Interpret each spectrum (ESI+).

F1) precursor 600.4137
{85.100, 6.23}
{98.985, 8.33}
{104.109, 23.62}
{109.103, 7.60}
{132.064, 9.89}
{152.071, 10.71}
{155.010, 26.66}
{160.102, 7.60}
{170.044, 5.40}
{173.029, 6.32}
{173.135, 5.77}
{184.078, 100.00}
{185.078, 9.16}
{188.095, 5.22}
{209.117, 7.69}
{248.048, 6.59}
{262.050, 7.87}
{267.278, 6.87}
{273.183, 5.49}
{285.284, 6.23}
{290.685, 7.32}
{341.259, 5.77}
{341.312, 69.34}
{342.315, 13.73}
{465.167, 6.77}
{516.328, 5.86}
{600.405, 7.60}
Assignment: Fragments with one fitting formula: 132.064 C5H10NO3+, 109.103 C8H13+, 85.100 C6H13+. No confident formula. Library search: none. Retention 7.5 min.

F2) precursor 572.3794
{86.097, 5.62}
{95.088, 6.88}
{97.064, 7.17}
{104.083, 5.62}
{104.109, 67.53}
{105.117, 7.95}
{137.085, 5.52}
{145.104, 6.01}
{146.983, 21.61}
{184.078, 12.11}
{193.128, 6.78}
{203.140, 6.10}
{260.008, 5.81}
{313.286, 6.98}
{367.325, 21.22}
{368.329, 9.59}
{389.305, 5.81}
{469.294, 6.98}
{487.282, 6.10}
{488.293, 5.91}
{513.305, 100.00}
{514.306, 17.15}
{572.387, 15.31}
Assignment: Precursor loses C3H9N to 513.305. Fragments with one fitting formula: 104.109 C5H14NO+, 104.083 C3H10N3O+, 86.097 C5H12N+. No confident formula. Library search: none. Retention 7.6 min.

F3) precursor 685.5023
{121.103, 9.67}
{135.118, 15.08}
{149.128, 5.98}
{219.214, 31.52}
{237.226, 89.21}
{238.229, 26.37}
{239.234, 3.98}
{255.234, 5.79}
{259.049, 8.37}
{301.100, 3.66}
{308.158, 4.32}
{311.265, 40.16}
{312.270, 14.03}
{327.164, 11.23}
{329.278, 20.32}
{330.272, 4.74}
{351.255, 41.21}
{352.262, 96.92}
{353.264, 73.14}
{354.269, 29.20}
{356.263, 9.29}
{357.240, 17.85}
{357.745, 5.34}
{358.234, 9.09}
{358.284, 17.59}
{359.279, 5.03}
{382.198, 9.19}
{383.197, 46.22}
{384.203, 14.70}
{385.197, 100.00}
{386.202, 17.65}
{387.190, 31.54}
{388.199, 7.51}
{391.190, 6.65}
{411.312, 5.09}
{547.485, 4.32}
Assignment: Fragments with one fitting formula: 135.118 C10H15+, 121.103 C9H13+. No confident formula. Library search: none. Retention 7.6 min.

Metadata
Organism or sample type: Mus musculus
Mass spectrometer: maXis
Study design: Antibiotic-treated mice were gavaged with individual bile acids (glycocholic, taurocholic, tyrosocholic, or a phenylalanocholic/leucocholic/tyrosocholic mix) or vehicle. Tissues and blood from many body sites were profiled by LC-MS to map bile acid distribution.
Treatment: vehicle gavage
Background: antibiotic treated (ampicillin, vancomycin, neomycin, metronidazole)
Extract: methanol-water (7:3)
Method: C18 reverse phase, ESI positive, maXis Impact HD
Material: stomach
Health: healthy
Study: Antibiotic Mice All Tissue
Repository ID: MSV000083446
